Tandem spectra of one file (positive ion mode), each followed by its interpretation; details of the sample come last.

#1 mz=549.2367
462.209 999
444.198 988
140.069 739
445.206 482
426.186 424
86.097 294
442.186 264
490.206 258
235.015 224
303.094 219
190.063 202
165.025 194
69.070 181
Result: Fragments with one fitting formula: 86.097 C5H12N+, 69.070 C5H9+. Retention 278 s.

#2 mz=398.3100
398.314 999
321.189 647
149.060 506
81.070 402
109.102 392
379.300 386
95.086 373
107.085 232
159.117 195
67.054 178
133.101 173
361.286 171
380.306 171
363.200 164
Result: Fragments with one fitting formula: 159.117 C12H15+, 109.102 C8H13+, 107.085 C8H11+, 95.086 C7H11+, 81.070 C6H9+. Retention 259 s.

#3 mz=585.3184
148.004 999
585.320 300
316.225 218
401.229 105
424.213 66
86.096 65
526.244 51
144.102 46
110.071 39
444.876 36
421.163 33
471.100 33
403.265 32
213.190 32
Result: Ion formula probably C27H50N2NaO8S+. (p = 0.65). Retention 275 s.
Chance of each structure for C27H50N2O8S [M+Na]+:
  C[N+](C)(C)CC(CC(=O)[O-])OC(=O)CCCCCCCC=CCCCCCCCC(=O)NCCS(=O)(=O)O (in silico): 0.15
  other: 0.85

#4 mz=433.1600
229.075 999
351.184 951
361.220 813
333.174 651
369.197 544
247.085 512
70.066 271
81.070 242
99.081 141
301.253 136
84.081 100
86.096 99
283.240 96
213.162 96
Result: Fragments with one fitting formula: 99.081 C6H11O+, 86.096 C5H12N+, 84.081 C5H10N+, 81.070 C6H9+, 70.066 C4H8N+. Retention 224 s.

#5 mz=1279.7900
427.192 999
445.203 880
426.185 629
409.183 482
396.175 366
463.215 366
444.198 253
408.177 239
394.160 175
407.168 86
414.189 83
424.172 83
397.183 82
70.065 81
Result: Fragments with one fitting formula: 70.065 C4H8N+. Retention 267 s.

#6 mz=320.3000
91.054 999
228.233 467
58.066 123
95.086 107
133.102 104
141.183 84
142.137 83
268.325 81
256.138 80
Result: Fragments with one fitting formula: 95.086 C7H11+, 91.054 C7H7+, 58.066 C3H8N+. Retention 260 s.

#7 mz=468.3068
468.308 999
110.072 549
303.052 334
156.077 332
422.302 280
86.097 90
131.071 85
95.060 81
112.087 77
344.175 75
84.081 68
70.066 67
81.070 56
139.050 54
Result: Likely formula C24H41N3O6 ([M+H]+, ion C24H42N3O6+). Class: Carboxylic acids and derivatives. (p = 0.75). Retention 240 s.
Chance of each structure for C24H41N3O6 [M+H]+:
  CCCCCCCCC1OOC(CCCCCCCC(=O)NC(Cc2cnc[nH]2)C(=O)O)O1 (in silico): 0.16
  other: 0.84

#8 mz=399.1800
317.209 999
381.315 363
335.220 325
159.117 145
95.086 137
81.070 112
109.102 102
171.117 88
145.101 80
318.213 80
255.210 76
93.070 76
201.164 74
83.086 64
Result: Likely formula C18H32O6S ([M+Na]+, ion C18H32NaO6S+). This scan alone may not settle the call. (p = 0.82). Retention 262 s.

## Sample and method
Organism or sample type: Mus musculus
MS platform: Q Exactive
Preparation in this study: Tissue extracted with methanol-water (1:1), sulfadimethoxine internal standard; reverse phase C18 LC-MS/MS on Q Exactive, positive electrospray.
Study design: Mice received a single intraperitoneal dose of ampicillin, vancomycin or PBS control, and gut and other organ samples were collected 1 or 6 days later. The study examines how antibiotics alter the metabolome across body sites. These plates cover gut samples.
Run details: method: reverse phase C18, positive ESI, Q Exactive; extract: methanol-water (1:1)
Study: ABX 3D Mouse Plates 1-16
